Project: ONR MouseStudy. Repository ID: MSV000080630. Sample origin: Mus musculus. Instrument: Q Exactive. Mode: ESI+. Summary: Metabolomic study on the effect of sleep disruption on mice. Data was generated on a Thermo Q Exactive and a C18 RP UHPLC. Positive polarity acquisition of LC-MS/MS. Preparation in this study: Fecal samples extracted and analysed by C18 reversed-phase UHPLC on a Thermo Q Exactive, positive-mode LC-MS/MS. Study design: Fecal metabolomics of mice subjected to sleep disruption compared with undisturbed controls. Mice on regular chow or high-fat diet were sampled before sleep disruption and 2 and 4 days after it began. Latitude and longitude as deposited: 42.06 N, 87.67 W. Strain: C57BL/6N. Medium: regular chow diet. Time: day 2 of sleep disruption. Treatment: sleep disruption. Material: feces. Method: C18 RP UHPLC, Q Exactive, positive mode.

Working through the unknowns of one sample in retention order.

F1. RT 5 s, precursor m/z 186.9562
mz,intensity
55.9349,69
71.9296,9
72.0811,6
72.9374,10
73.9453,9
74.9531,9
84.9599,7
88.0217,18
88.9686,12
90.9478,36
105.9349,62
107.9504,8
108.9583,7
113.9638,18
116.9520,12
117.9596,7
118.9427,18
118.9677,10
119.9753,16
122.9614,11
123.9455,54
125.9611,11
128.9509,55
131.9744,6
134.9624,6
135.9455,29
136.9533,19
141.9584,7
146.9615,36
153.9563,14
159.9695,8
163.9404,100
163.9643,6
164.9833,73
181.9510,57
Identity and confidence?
Likely inorganic or metal-containing ion. Estimated probability 0.80.

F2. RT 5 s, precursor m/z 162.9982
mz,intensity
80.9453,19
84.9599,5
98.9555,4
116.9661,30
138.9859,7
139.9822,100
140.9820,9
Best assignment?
Likely inorganic or metal-containing ion. Estimated probability 0.80.

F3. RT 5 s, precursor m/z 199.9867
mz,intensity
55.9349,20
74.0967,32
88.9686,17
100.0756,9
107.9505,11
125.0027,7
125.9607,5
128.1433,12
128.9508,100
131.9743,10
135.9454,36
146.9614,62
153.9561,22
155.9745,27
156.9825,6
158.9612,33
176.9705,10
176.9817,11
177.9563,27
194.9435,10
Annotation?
Likely inorganic or metal-containing ion. Estimated probability 0.80.

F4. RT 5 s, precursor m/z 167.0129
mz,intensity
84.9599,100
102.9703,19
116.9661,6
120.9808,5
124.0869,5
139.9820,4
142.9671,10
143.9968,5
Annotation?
Reads as calcium adduct ion (CaC5H7N2O2+). Estimated probability 0.86.

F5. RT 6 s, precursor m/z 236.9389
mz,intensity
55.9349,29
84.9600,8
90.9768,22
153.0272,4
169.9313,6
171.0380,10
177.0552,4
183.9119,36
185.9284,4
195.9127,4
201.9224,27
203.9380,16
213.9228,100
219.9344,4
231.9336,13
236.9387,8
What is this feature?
Likely inorganic or metal-containing ion. Estimated probability 0.80.

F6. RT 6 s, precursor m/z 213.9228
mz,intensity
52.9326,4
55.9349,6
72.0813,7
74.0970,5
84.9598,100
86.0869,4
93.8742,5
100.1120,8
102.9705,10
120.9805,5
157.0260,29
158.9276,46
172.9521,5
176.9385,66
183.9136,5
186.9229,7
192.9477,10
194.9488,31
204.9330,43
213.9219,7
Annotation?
Likely inorganic or metal-containing ion. Estimated probability 0.80.

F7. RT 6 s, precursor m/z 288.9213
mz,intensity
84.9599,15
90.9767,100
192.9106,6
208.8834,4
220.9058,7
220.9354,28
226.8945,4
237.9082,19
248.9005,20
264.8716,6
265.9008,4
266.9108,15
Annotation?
Likely inorganic or metal-containing ion. Estimated probability 0.80.

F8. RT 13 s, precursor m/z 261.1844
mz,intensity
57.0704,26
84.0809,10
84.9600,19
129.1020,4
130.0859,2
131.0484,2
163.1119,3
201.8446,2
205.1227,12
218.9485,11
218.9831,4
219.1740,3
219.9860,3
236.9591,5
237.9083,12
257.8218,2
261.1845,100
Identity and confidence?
Mass differences fit C2H2O to 219.1740, C4H8 to 205.1227. By mass alone: 84.0809 C5H10N+, 57.0704 C4H9+.

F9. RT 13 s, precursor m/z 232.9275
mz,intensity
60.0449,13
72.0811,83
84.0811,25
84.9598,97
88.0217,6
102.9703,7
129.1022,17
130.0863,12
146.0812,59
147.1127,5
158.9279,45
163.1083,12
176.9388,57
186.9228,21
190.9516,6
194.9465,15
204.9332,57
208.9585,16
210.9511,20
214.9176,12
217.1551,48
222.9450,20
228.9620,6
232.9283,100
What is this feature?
Likely inorganic or metal-containing ion. A better scan would help confirm this. Estimated probability 0.78.

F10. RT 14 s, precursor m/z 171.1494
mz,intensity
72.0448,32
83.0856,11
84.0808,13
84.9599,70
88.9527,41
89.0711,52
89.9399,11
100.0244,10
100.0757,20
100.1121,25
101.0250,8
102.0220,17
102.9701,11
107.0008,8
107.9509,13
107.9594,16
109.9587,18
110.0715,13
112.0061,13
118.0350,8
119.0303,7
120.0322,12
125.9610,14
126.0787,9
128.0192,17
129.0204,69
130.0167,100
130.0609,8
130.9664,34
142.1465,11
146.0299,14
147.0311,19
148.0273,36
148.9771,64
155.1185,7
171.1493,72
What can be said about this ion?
Tentative composition C9H19N2O+. A better scan would help confirm this. Some main peaks are unassigned, so the spectrum may be mixed.

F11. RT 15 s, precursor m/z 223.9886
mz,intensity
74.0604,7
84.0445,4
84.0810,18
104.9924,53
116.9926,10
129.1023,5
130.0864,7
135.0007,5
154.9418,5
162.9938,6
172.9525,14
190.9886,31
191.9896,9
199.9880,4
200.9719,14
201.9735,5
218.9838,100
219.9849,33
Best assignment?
Likely metal adduct ion. Estimated probability 0.58.

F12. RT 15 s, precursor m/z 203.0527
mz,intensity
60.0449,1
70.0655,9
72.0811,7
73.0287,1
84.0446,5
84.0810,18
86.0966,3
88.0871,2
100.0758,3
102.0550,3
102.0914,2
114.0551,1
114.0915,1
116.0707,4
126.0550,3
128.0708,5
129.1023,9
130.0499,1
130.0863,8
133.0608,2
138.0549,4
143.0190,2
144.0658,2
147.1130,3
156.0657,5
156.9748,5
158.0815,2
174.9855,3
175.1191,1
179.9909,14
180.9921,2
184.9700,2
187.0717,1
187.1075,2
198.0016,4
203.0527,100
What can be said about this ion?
By mass alone: 130.0499 C5H8NO3+, 84.0446 C4H6NO+, 73.0287 C3H5O2+, 60.0449 C2H6NO+.

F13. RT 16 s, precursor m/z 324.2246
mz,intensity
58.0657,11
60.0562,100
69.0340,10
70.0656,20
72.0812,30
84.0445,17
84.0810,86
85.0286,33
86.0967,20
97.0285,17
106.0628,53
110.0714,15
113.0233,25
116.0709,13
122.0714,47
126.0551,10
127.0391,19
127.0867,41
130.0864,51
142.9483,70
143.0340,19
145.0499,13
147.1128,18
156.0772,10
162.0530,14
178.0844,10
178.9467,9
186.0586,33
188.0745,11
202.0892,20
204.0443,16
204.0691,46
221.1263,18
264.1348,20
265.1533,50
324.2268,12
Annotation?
By mass alone: 116.0709 C5H10NO2+, 113.0233 C5H5O3+, 86.0967 C5H12N+, 85.0286 C4H5O2+, 84.0810 C5H10N+, 84.0445 C4H6NO+, 72.0812 C4H10N+, 70.0656 C4H8N+, 58.0657 C3H8N+.

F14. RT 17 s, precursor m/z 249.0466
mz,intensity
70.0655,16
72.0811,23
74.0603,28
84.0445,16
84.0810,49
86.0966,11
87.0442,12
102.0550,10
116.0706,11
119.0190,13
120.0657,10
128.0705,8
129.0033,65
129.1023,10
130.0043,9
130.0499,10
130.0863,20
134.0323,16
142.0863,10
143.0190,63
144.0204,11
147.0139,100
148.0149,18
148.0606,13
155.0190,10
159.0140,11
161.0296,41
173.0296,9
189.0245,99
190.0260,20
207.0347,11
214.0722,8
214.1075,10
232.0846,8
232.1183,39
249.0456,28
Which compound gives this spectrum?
Mass differences fit C2H4O2 to 189.0245. By mass alone: 130.0499 C5H8NO3+, 102.0550 C4H8NO2+, 87.0442 C4H7O2+, 84.0445 C4H6NO+, 74.0603 C3H8NO+, 70.0655 C4H8N+. Tentative formulas, best first: C6H9N4O7+ (score 0.21, explains 65%).

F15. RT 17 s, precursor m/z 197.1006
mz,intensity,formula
70.0655,12,C4H8N+ (C2H6N3NaO2 lost)
72.0811,29,C4H10N+ (C2H4N3NaO2 lost)
73.0287,10,C3H5O2+ (C3H9N4Na lost)
80.0497,9,C5H6N+ (CH8N3NaO2 lost)
84.0446,13,C4H6NO+ (C2H8N3NaO lost)
84.0810,39,C5H10N+ (CH4N3NaO2 lost)
85.0286,13,C4H5O2+ (C2H9N4Na lost)
86.0966,18,C5H12N+ (CH2N3NaO2 lost)
87.0442,33,C4H7O2+ (C2H7N4Na lost)
93.0700,10,
95.0604,11,C5H7N2+ (CH7N2NaO2 lost)
96.0445,13,C5H6NO+ (CH8N3NaO lost)
110.0599,12,
110.0713,38,C5H8N3+ (CH6NNaO2 lost)
112.0394,31,C5H6NO2+ (CH8N3Na lost)
120.0809,13,
126.0549,9,
136.0393,18,
136.9310,11,
137.0688,22,C5H10N2NaO+ (CH4N2O lost)
138.0528,83,C5H9NNaO2+ (CH5N3 lost)
152.0702,26,
152.0819,37,
153.0636,70,C5H10N2NaO2+ (CH4N2 lost)
154.0500,100,
154.9417,28,
155.0794,20,C5H12N2NaO2+ (CH2N2 lost)
156.0770,14,C6H10N3O2+ (H4NNa lost)
172.9525,68,
179.0912,30,C6H12N4NaO+ (H2O lost)
179.9910,26,
180.0650,17,
180.0764,12,
181.0587,41,
190.9632,20,
197.0983,31,
Annotation?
Ion C6H14N4NaO2+, likely [M+Na]+ of C6H14N4O2; structure open. Estimated probability 0.97.
Ranked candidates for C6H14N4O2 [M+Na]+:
Arginine, NC(N)=NCCCC(N)C(=O)O 0.11
none of these 0.89

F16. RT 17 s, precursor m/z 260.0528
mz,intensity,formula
70.0655,11,C4H8N+ (C4H7KO6 lost)
72.0812,14,C4H10N+ (C4H5KO6 lost)
84.0446,11,C4H6NO+ (C4H9KO5 lost)
84.0810,100,C5H10N+ (C3H5KO6 lost)
85.0286,5,C4H5O2+ (C4H10KNO4 lost)
85.0842,6,
86.0602,4,C4H8NO+ (C4H7KO5 lost)
86.0966,56,C5H12N+ (C3H3KO6 lost)
98.9842,7,C2H4KO2+ (C6H11NO4 lost)
100.0758,5,C5H10NO+ (C3H5KO5 lost)
104.1070,5,C5H14NO+ (C3HKO5 lost)
114.0552,4,C5H8NO2+ (C3H7KO4 lost)
116.0706,5,C5H10NO2+ (C3H5KO4 lost)
128.0706,4,C6H10NO2+ (C2H5KO4 lost)
129.1023,29,
130.0500,13,C5H8NO3+ (C3H7KO3 lost)
130.0864,43,C6H12NO2+ (C2H3KO4 lost)
140.0818,5,
144.1021,4,
147.0765,17,
147.1129,31,
148.0606,4,C5H10NO4+ (C3H5KO2 lost)
195.1129,7,
213.1235,29,
214.1275,5,
236.9413,5,
254.9518,4,
260.0525,4,precursor
Best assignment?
Ion C8H15KNO6+, likely [M+K]+ of C8H15NO6; structure open. This ion alone may not settle the call. Estimated probability 0.70.
